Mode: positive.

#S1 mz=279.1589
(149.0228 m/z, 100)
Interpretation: Tentatively Dibutyl phthalate, CCCCOC(=O)c1ccccc1C(=O)OCCCC or a related isomer (C16H22O4, [M+H]+). Likely class: Benzene and substituted derivatives. Confidence 0.52. It comes off at 1831 s.
Possible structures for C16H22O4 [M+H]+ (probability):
  Dibutyl phthalate, CCCCOC(=O)c1ccccc1C(=O)OCCCC 52%
  Diisobutyl phthalate, CC(C)COC(=O)c1ccccc1C(=O)OCC(C)C 7%
  MEHP, CCCCC(CC)COC(=O)c1ccccc1C(=O)O 5%
  none of these 36%

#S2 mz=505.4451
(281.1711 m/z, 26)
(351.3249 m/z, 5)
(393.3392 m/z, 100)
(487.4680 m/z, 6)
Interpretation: Ranked ion formulas (unconfirmed): C30H57N4O2+ (54% of fragment height). It comes off at 1834 s.

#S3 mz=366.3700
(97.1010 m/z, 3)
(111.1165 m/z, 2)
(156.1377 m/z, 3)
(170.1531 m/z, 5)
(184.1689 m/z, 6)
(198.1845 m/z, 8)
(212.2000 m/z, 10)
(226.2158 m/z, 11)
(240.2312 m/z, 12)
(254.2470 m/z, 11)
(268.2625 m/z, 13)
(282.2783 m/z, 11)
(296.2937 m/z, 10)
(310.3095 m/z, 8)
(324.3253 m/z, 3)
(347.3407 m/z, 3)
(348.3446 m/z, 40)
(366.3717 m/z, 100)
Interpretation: Composition C24H48NO+; not identified further. Likely class: Fatty Acyls. Confidence 1.00. It comes off at 1837 s.

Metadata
Species: Homo sapiens
Instrument: LTQ Orbitrap Velos
This injection: time: 48 h; treatment: mock infection (control); method: lipidomics LC-MS/MS, HSST3 column, positive mode; material: primary lung fibroblasts
Study: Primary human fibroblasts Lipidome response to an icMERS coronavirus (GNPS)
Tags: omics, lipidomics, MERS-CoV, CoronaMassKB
